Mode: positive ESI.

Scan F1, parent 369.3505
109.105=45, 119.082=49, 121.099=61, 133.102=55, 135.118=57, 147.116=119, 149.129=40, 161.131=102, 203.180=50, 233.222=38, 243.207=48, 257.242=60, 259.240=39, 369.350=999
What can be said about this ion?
Ion formula C27H45+; adduct and structure open. This scan alone may not settle the call. Elutes at 6.1 min.

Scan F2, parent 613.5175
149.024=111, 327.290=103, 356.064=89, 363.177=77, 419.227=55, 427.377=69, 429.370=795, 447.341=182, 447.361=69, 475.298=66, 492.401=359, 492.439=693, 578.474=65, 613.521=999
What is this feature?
Ion formula probably C40H69O4+. This scan alone may not settle the call. Elutes at 5.6 min.

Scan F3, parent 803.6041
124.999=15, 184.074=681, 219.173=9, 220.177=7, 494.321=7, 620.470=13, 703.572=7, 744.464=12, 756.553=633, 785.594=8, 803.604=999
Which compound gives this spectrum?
Tentatively the lipid SM 42:7;O2 (C47H83N2O6P, [M+H]+). (p = 0.59). Elutes at 5.9 min.
Annotated peaks: 184.074 C5H15NO4P+; 756.553 C45H77N2O5P+•; 803.604 precursor

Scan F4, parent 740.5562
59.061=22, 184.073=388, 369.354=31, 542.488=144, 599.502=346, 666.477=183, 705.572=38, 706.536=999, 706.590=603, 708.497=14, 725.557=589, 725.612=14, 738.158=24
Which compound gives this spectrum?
Ion formula probably C42H79NO7P+. This scan alone may not settle the call. Elutes at 6.1 min.

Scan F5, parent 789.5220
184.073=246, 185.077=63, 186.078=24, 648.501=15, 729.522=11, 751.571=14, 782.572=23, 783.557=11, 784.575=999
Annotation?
Ion formula probably C45H75NO8P+. What was isolated is the M+1 isotope of that ion. Elutes at 6.1 min.

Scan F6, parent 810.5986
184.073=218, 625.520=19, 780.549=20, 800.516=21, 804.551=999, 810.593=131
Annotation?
Ion formula C46H85NO8P+; adduct and structure open. Some main peaks are unassigned, so the spectrum may be mixed. Elutes at 5.6 min.

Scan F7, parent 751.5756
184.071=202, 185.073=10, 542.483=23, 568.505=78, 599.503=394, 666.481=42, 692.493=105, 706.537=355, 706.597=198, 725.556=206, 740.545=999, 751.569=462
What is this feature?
Ion formula C41H81N2NaO6P+; adduct and structure open. This scan alone may not settle the call. Elutes at 6.1 min.

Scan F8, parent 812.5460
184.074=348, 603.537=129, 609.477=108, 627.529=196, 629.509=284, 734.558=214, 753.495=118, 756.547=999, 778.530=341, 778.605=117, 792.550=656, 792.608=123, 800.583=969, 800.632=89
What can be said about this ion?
Ion formula probably C44H79NO10P+. Elutes at 6.1 min.

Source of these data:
Organism: Mus musculus
Material: plasma
Treatment: maternal Western high-fat diet, no BPA
Time: 10 months
Title: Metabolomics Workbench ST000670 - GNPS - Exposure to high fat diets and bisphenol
